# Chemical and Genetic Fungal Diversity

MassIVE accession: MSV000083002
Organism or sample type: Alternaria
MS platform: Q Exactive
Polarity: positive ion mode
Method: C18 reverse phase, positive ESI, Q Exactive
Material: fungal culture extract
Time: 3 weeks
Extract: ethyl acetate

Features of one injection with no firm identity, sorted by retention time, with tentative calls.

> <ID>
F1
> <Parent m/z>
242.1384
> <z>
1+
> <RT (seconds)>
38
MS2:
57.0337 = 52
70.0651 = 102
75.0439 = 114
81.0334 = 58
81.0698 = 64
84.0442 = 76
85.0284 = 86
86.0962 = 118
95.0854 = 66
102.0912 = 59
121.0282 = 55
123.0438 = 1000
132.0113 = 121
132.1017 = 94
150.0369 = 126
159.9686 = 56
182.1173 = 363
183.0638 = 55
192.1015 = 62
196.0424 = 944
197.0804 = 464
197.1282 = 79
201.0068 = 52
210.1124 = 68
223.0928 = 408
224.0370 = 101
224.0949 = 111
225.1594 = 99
Tentative composition C12H20NO4+.
Peak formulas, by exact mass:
- 210.1124 = C11H16NO3+ (CH4O lost)
- 197.0804 = C10H13O4+ (C2H7N lost)
- 192.1015 = C11H14NO2+ (CH6O2 lost)
- 183.0638 = C9H11O4+ (C3H9N lost)
- 182.1173 = C10H16NO2+ (C2H4O2 lost)
- 123.0438 = C7H7O2+
- 121.0282 = C7H5O2+
- 95.0854 = C7H11+
- 85.0284 = C4H5O2+
- 81.0698 = C6H9+
- 81.0334 = C5H5O+
- 75.0439 = C3H7O2+
- 57.0337 = C3H5O+

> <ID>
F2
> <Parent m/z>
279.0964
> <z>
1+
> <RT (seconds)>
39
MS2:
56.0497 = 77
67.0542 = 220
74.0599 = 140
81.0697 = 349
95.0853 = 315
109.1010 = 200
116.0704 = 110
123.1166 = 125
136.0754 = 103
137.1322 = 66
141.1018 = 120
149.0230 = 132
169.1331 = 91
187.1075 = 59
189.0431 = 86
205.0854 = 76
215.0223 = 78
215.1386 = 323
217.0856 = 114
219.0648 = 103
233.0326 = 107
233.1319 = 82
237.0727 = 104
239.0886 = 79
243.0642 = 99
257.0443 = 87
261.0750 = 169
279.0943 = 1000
Low-mass fragments fit 141.1018 C7H13N2O+, 136.0754 C8H10NO+, 116.0704 C5H10NO2+, 109.1010 C8H13+, 95.0853 C7H11+, 81.0697 C6H9+, 74.0599 C3H8NO+, 67.0542 C5H7+, 56.0497 C3H6N+.

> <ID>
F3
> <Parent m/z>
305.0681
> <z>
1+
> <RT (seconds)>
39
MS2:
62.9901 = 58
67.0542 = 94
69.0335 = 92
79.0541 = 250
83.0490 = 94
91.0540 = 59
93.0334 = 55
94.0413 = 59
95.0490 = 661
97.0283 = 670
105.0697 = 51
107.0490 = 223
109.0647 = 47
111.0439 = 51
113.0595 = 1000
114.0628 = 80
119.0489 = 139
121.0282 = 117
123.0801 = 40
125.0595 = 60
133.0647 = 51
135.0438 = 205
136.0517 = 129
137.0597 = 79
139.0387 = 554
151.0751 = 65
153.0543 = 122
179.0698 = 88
C12H17O7S+; most likely C12H16O7S as [M+H]+. No structure assigned. This ion alone may not settle the call.
Peak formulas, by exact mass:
- 179.0698 = C10H11O3+
- 153.0543 = C8H9O3+
- 151.0751 = C9H11O2+
- 139.0387 = C7H7O3+
- 137.0597 = C8H9O2+
- 136.0517 = C8H8O2+•
- 135.0438 = C8H7O2+
- 133.0647 = C9H9O+
- 125.0595 = C7H9O2+
- 121.0282 = C7H5O2+
- 119.0489 = C8H7O+
- 113.0595 = C6H9O2+
- 111.0439 = C6H7O2+
- 109.0647 = C7H9O+
- 107.0490 = C7H7O+
- 105.0697 = C8H9+
- 97.0283 = C5H5O2+
- 95.0490 = C6H7O+
- 93.0334 = C6H5O+
- 91.0540 = C7H7+
- 83.0490 = C5H7O+
- 79.0541 = C6H7+
- 69.0335 = C4H5O+
- 67.0542 = C5H7+
- 62.9901 = CH3OS+

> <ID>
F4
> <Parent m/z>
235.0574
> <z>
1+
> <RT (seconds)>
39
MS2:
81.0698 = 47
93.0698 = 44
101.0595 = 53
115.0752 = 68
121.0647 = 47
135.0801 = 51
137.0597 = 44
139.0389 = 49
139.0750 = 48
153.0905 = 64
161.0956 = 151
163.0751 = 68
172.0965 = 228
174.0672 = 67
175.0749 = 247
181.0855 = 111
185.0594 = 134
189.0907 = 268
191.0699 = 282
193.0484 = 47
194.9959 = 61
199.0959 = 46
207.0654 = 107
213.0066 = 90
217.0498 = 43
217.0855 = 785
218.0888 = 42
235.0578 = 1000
Composition C10H12NaO5+; not identified further. This ion alone may not settle the call.

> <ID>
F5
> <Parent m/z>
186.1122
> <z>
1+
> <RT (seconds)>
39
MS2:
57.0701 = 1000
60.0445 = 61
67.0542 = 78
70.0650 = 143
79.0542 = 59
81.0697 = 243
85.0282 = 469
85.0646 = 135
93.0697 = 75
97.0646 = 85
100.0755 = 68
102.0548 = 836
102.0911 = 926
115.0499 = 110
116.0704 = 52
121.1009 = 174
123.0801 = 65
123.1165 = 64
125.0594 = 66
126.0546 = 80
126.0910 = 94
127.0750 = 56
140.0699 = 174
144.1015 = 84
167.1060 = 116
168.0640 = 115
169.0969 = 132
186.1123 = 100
C9H16NO3+; most likely C9H15NO3 as [M+H]+. No structure assigned.
Peak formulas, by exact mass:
- 186.1123 = precursor
- 144.1015 = C7H14NO2+ (C2H2O lost)
- 140.0699 = C7H10NO2+ (C2H6O lost)
- 127.0750 = C7H11O2+ (C2H5NO lost)
- 126.0910 = C7H12NO+ (C2H4O2 lost)
- 126.0546 = C6H8NO2+ (C3H8O lost)
- 125.0594 = C7H9O2+ (C2H7NO lost)
- 123.0801 = C8H11O+ (CH5NO2 lost)
- 116.0704 = C5H10NO2+ (C4H6O lost)
- 102.0911 = C5H12NO+ (C4H4O2 lost)
- 102.0548 = C4H8NO2+ (C5H8O lost)
- 100.0755 = C5H10NO+ (C4H6O2 lost)
- 97.0646 = C6H9O+ (C3H7NO2 lost)
- 93.0697 = C7H9+ (C2H7NO3 lost)
- 85.0646 = C5H9O+
- 85.0282 = C4H5O2+
- 81.0697 = C6H9+
- 79.0542 = C6H7+
- 70.0650 = C4H8N+
- 67.0542 = C5H7+
- 60.0445 = C2H6NO+
- 57.0701 = C4H9+
Candidates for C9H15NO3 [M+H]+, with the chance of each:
- CC(=O)CC(=O)NC(=O)CC(C)C (in silico): 7%
- 2-methyl-N-(3-oxobutanoyl)butanamide, CCC(C)C(=O)NC(=O)CC(C)=O: 6%
- N-(3-oxobutanoyl)pentanamide, CCCCC(=O)NC(=O)CC(C)=O: 4%
- other: 83%

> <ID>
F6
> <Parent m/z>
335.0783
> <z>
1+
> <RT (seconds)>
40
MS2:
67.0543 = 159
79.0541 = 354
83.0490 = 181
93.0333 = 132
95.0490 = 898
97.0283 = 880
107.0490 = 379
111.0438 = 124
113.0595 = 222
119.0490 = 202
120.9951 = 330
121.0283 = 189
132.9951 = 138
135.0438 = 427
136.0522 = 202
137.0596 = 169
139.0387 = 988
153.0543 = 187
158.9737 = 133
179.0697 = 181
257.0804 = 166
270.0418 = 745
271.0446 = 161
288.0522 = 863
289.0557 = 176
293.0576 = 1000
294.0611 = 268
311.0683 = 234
Likely metal adduct ion.

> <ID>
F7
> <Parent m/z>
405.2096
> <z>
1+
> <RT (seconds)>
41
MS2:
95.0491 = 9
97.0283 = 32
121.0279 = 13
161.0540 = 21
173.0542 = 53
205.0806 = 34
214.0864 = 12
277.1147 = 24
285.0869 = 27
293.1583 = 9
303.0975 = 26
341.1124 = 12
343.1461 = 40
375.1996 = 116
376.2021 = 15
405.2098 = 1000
Tentative composition C18H30N4NaO5+.
Peak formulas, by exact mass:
- 405.2098 = precursor
- 375.1996 = C17H28N4NaO4+ (CH2O lost)
- 293.1583 = C12H22N4NaO3+
- 277.1147 = C12H18N2NaO4+
- 214.0864 = C13H12NO2+
- 205.0806 = C7H13N2O5+
- 121.0279 = C7H5O2+
- 97.0283 = C5H5O2+
- 95.0491 = C6H7O+

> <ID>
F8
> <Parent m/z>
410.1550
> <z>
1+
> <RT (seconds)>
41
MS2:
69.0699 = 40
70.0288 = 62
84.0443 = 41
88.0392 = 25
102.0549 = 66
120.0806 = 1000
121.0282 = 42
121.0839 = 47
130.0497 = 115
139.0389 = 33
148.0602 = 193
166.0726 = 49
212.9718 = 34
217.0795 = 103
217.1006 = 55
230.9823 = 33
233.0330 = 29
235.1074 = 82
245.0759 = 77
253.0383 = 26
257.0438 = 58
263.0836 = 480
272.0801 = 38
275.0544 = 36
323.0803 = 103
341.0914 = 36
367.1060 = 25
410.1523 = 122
[M+H]+ of C18H23N3O8; a weak lead is Phe-Asp-Glu, NC(Cc1ccccc1)C(=O)NC(CC(=O)O)C(=O)NC(CCC(=O)O)C(=O)O or something close to it.
Peak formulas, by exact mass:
- 410.1523 = precursor
- 245.0759 = C9H13N2O6+
- 235.1074 = C12H15N2O3+
- 217.1006 = C17H13+
- 148.0602 = C5H10NO4+
- 130.0497 = C5H8NO3+
- 121.0282 = C7H5O2+
- 120.0806 = C8H10N+
- 102.0549 = C4H8NO2+
- 84.0443 = C4H6NO+
- 70.0288 = C3H4NO+
Candidates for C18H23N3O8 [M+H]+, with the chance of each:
- Phe-Asp-Glu, NC(Cc1ccccc1)C(=O)NC(CC(=O)O)C(=O)NC(CCC(=O)O)C(=O)O: 61%
- Asp-Phe-Glu, NC(CC(=O)O)C(=O)NC(Cc1ccccc1)C(=O)NC(CCC(=O)O)C(=O)O: 3%
- other: 36%

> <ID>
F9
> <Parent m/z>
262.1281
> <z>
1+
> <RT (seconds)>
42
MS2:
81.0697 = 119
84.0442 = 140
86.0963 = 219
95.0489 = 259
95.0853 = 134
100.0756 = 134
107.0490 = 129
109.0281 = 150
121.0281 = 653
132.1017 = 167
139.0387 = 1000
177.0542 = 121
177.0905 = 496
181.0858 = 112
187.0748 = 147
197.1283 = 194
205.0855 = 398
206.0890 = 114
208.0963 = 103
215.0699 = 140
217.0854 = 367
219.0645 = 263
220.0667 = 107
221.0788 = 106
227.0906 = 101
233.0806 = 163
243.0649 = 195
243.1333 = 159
Tentative composition C11H20NO6+.
Peak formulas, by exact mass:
- 227.0906 = C11H15O5+ (H2O + NH3 lost)
- 208.0963 = C11H14NO3+ (3 H2O lost)
- 181.0858 = C10H13O3+ (CH7NO3 lost)
- 177.0542 = C10H9O3+ (CH11NO3 lost)
- 139.0387 = C7H7O3+
- 121.0281 = C7H5O2+
- 109.0281 = C6H5O2+
- 107.0490 = C7H7O+
- 95.0853 = C7H11+
- 95.0489 = C6H7O+
- 81.0697 = C6H9+

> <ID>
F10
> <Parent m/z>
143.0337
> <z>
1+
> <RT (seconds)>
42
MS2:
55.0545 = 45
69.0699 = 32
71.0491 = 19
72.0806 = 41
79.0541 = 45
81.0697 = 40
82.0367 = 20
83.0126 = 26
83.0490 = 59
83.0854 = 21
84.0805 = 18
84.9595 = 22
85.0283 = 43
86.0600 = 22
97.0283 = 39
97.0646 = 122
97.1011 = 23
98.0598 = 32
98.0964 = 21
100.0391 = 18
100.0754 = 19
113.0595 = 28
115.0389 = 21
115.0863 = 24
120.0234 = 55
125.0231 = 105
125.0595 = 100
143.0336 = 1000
Neutral losses: H2O to 125.0231, CO to 115.0389, CH2O2 to 97.0283, C2H4O2 to 83.0126. Low-mass fragments fit 125.0231 C6H5O3+, 115.0389 C5H7O3+, 97.0283 C5H5O2+, 85.0283 C4H5O2+, 83.0490 C5H7O+, 83.0126 C4H3O2+, 71.0491 C4H7O+, 55.0545 C4H7+.

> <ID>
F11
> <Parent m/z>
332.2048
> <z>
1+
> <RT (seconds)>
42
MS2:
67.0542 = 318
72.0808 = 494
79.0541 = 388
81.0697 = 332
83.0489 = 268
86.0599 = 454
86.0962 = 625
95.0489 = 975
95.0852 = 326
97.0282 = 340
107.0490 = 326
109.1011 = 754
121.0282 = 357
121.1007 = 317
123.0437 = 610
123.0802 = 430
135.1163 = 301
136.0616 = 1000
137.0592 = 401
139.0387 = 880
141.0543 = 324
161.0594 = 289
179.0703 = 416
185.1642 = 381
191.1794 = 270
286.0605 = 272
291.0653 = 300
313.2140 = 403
Tentative composition C16H30NO6+. A better scan would help confirm this.
Peak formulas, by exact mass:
- 191.1794 = C14H23+
- 179.0703 = C10H11O3+
- 161.0594 = C10H9O2+
- 141.0543 = C7H9O3+
- 139.0387 = C7H7O3+
- 137.0592 = C8H9O2+
- 135.1163 = C10H15+
- 123.0802 = C8H11O+
- 123.0437 = C7H7O2+
- 121.1007 = C9H13+
- 121.0282 = C7H5O2+
- 109.1011 = C8H13+
- 107.0490 = C7H7O+
- 97.0282 = C5H5O2+
- 95.0852 = C7H11+
- 95.0489 = C6H7O+
- 83.0489 = C5H7O+
- 81.0697 = C6H9+
- 79.0541 = C6H7+
- 67.0542 = C5H7+

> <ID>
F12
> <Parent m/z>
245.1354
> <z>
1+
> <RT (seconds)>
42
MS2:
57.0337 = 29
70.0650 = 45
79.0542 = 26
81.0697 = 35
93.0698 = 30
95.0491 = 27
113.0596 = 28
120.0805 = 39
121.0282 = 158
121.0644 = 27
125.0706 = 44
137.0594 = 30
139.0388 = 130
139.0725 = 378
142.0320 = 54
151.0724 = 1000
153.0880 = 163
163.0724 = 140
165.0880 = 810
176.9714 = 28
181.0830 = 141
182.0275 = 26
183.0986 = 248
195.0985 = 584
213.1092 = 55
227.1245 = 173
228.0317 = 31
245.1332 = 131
Tentative composition C8H17N6O3+.
Peak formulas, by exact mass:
- 245.1332 = precursor
- 227.1245 = C8H15N6O2+ (H2O lost)
- 213.1092 = C7H13N6O2+ (CH4O lost)
- 195.0985 = C7H11N6O+ (CH6O2 lost)
- 183.0986 = C6H11N6O+ (C2H6O2 lost)
- 181.0830 = C6H9N6O+ (C2H8O2 lost)
- 165.0880 = C6H9N6+ (C2H8O3 lost)
- 163.0724 = C6H7N6+ (C2H10O3 lost)
- 125.0706 = C6H9N2O+
- 70.0650 = C4H8N+
Candidates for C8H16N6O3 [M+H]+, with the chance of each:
- COCNc1nc(NCO)nc(NCOC)n1: 30%
- COCN(COC)c1nc(N)nc(NCO)n1: 18%
- other: 52%

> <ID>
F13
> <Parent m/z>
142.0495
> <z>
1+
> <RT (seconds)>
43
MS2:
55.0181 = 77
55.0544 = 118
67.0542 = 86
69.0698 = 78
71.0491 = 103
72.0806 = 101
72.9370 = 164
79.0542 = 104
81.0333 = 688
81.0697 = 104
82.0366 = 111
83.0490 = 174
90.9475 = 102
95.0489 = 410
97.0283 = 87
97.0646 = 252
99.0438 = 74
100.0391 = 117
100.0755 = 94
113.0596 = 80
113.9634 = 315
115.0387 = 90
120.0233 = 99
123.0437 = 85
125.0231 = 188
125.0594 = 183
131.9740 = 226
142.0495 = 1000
Composition C6H8NO3+; not identified further. A better scan would help confirm this.

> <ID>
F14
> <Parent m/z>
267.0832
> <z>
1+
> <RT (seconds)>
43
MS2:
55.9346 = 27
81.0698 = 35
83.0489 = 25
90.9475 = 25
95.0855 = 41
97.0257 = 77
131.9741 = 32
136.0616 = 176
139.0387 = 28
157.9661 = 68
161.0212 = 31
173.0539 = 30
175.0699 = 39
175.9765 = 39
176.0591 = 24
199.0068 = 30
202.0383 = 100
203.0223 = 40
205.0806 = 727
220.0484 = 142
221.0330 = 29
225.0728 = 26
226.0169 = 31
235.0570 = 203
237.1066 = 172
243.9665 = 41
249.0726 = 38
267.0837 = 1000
Composition C11H16NaO6+; not identified further. A better scan would help confirm this. Some main peaks are unassigned, so the spectrum may be mixed.

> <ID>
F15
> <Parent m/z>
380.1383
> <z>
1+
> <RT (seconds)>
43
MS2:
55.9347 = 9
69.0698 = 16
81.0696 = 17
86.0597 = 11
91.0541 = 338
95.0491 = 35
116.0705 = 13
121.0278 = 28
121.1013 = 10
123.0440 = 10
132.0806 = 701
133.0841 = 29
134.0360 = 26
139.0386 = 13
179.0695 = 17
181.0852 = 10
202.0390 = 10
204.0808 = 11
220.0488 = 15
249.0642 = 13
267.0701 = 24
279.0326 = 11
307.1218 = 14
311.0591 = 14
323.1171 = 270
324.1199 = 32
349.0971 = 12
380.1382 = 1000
[M+H]+ of C24H17N3O2, probably Benzomalvin B, CN1C(=O)c2ccccc2-n2c(nc3ccccc3c2=O)C1=Cc1ccccc1. Class: Pyrimidodiazepines.
Peak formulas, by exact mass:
- 380.1382 = precursor
- 323.1171 = C22H15N2O+ (C2H3NO lost)
- 132.0806 = C9H10N+
- 121.0278 = C7H5O2+
- 95.0491 = C6H7O+
- 91.0541 = C7H7+ benzyl/tropylium
Candidates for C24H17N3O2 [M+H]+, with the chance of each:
- Benzomalvin B, CN1C(=O)c2ccccc2-n2c(nc3ccccc3c2=O)C1=Cc1ccccc1: 70%
- other: 30%

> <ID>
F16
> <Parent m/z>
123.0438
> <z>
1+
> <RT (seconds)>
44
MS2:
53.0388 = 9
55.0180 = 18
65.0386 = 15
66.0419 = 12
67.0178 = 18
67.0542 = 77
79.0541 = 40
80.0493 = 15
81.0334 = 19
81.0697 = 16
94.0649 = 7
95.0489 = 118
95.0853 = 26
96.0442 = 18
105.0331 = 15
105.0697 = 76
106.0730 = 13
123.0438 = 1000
Tentative composition C7H7O2+.
Peak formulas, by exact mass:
- 123.0438 = precursor
- 105.0331 = C7H5O+ (H2O lost)
- 95.0489 = C6H7O+ (CO lost)
- 81.0334 = C5H5O+ (C2H2O lost)
- 79.0541 = C6H7+ (CO2 lost)
- 67.0542 = C5H7+ (C2O2 lost)
- 67.0178 = C4H3O+ (C3H4O lost)
- 65.0386 = C5H5+ (C2H2O2 lost)
- 55.0180 = C3H3O+ (C4H4O lost)
- 53.0388 = C4H5+ (C3H2O2 lost)

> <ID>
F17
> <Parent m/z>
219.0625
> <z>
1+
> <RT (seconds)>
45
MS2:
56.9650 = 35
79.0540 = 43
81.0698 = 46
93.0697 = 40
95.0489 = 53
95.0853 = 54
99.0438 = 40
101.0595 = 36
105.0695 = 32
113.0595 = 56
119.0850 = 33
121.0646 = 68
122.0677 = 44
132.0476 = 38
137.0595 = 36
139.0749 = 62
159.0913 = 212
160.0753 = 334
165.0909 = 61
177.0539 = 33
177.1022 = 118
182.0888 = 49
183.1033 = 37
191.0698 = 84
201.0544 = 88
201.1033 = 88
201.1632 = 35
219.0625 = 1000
Tentative composition C10H12NaO4+. A better scan would help confirm this.

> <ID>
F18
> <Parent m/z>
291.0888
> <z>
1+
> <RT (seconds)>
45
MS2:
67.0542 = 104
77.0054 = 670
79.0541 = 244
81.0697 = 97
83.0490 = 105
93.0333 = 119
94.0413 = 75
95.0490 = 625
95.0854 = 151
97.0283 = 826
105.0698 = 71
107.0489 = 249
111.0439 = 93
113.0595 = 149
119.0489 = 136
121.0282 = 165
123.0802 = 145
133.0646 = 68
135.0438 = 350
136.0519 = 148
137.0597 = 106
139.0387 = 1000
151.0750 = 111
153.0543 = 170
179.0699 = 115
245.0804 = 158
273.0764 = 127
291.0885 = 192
C12H19O6S+; most likely C12H18O6S as [M+H]+. No structure assigned.
Peak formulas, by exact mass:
- 291.0885 = precursor
- 179.0699 = C10H11O3+
- 153.0543 = C8H9O3+
- 151.0750 = C9H11O2+
- 139.0387 = C7H7O3+
- 137.0597 = C8H9O2+
- 136.0519 = C8H8O2+•
- 135.0438 = C8H7O2+
- 133.0646 = C9H9O+
- 123.0802 = C8H11O+
- 121.0282 = C7H5O2+
- 119.0489 = C8H7O+
- 113.0595 = C6H9O2+
- 111.0439 = C6H7O2+
- 107.0489 = C7H7O+
- 105.0698 = C8H9+
- 97.0283 = C5H5O2+
- 95.0854 = C7H11+
- 95.0490 = C6H7O+
- 93.0333 = C6H5O+
- 83.0490 = C5H7O+
- 81.0697 = C6H9+
- 79.0541 = C6H7+
- 77.0054 = C2H5OS+
- 67.0542 = C5H7+

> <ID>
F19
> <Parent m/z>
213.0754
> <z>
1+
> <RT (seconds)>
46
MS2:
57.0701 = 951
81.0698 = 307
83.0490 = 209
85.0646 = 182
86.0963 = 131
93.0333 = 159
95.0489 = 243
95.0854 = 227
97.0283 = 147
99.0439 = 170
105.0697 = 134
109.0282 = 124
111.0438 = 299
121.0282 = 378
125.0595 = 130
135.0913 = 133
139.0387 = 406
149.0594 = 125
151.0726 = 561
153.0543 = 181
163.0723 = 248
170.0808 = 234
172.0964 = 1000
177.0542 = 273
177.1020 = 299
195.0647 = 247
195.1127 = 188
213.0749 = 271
Neutral losses: H2O to 195.0647, 2 H2O to 177.0542, C2H4O2 to 153.0543, CH2O2 + H2O to 149.0594. Low-mass fragments fit 153.0543 C8H9O3+, 139.0387 C7H7O3+, 135.0913 C8H11N2+, 125.0595 C7H9O2+, 111.0438 C6H7O2+, 109.0282 C6H5O2+, 105.0697 C8H9+, 99.0439 C5H7O2+, 97.0283 C5H5O2+, 95.0854 C7H11+, 95.0489 C6H7O+, 93.0333 C6H5O+, 85.0646 C5H9O+, 83.0490 C5H7O+, 81.0698 C6H9+, 57.0701 C4H9+.
